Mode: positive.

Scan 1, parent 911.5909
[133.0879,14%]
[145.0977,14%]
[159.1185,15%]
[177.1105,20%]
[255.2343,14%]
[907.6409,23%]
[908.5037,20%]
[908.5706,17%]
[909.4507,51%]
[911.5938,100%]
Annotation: Tentative composition C62H80NaO4+. Another ion of the same compound would help confirm this. tR 407 s.

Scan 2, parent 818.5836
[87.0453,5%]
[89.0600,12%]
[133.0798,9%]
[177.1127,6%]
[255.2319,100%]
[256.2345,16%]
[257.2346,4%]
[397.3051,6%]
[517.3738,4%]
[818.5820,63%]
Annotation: Likely CCCCCCCCCCCCCC(=O)OCCOCCOCCOCCOCCOCCOCCOCCOCCOCCOCCOCCOCCO or a close isomer (C40H80O15, [M+NH4]+). A better scan would help confirm this. tR 408 s.
Candidates for C40H80O15 [M+NH4]+, with the chance of each: CCCCCCCCCCCCCC(=O)OCCOCCOCCOCCOCCOCCOCCOCCOCCOCCOCCOCCOCCO, p=71%; not listed, p=29%

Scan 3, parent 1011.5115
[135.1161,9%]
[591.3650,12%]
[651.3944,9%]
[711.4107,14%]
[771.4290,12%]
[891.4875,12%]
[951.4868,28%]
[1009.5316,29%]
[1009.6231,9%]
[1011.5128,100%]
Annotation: Mass differences fit C2H4O2 to 951.4868. Main product ions: 591.3650 C35H52NaO6+, 135.1161 C10H15+. Tentative composition C49H80NaO20+. tR 408 s.

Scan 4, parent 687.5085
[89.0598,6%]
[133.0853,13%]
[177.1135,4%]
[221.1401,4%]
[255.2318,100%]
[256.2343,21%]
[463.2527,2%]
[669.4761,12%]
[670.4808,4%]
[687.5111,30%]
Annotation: Low-mass fragments fit 89.0598 C4H9O2+. Formula candidates: C44H67N2O4+ (score 0.37, explains 68%). tR 411 s.

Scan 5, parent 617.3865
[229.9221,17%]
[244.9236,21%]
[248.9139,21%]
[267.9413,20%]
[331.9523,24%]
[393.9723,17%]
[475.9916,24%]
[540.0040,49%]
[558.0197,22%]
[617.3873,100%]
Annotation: Tentative composition C30H58NaO11+. A better scan would help confirm this. Some main peaks are unassigned, so the spectrum may be mixed. tR 412 s.

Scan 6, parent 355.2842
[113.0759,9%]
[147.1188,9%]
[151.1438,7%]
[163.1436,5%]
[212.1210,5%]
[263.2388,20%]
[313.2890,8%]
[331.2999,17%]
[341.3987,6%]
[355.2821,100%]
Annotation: Composition C21H39O4+; not identified further. tR 413 s.

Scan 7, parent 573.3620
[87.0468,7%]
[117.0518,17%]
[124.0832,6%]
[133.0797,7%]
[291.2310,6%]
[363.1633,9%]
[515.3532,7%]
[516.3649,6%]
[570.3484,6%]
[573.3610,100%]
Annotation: Composition C28H54NaO10+; not identified further. A better scan would help confirm this. tR 413 s.

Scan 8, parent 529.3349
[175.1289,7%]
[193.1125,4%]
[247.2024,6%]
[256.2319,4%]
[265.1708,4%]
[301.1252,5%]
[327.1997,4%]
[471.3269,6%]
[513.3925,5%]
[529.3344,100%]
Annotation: Composition C26H50NaO9+; not identified further. A better scan would help confirm this. tR 414 s.

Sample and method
Species: Homo sapiens
MS platform: maXis
Study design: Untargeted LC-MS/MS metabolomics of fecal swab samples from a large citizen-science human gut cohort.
Material: feces
Clinical group: unhealthy (not otherwise specified)
Extract: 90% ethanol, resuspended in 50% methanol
Study: AmericanGut3K dataset
